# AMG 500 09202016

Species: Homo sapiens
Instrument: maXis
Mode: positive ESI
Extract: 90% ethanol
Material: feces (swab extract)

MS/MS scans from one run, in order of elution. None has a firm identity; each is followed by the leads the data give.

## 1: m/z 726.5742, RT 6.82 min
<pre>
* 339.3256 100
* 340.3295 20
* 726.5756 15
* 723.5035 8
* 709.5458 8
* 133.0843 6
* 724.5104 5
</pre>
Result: C38H80NO11+; most likely C38H76O11 as [M+NH4]+. No structure assigned. Estimated probability 0.77.
Peak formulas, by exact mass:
- 339.3256 = C22H43O2+
- 709.5458 = C38H77O11+ (loss of NH3)
- 726.5756 = C38H80NO11+ (precursor)
Candidates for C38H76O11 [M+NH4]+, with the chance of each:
- 0.23 CCCCCCCCC=CCCCCCCCCOCCOCCOCCOCCOCCOCCOCCOCCOCCOCCO
- 0.11 CCCCCCCCCCCCCCCCCCCC(=O)OCCOCCOCCOCCOCCOCCOCCOCCOCCO (in silico)
- 0.66 something else

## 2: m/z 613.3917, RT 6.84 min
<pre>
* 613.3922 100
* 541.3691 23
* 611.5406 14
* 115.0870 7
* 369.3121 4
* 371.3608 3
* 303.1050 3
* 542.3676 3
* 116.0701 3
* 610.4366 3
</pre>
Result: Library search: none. No confident formula. Fragments with one fitting formula: 116.0701 C5H10NO2+, 115.0870 C5H11N2O+.

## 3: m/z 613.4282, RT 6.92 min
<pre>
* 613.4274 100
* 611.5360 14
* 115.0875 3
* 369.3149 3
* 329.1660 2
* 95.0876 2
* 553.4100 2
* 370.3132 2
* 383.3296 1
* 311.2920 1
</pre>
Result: Best ion formula, uncertain: C32H62NaO9+. This scan alone may not settle the call.

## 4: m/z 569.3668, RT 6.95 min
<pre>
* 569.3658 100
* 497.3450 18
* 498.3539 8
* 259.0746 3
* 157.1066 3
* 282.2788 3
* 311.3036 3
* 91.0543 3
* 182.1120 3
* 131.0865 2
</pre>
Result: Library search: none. No confident formula. Fragments with one fitting formula: 131.0865 C10H11+, 91.0543 C7H7+. Commonly read as 91.0543 (benzyl or tropylium), though other structures fit.

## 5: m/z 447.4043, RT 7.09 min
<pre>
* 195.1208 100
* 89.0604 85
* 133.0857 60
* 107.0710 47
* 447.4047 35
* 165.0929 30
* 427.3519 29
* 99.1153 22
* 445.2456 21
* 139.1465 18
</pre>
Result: Best ion formula, uncertain: C26H55O5+.

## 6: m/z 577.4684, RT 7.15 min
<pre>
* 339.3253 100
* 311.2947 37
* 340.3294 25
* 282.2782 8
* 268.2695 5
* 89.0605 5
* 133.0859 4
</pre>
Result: C32H65O8+; most likely C32H64O8 as [M+H]+. No structure assigned. Estimated probability 0.73.
Peak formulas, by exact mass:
- 311.2947 = C20H39O2+
- 339.3253 = C22H43O2+
Candidates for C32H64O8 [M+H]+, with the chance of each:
- 0.21 CCCCCCCCCCCCCCCCCCCC(=O)OCCOCCOCCOCCOCCOCCO (in silico)
- 0.79 something else

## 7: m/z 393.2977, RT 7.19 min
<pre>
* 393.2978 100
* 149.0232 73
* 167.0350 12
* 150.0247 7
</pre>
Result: C22H42NaO4+; most likely C22H42O4 as [M+Na]+. No structure assigned.

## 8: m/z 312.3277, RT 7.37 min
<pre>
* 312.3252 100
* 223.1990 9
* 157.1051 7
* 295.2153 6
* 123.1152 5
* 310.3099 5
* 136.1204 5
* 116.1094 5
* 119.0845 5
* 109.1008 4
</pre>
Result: Best ion formula, uncertain: C20H42NO+. This scan alone may not settle the call.
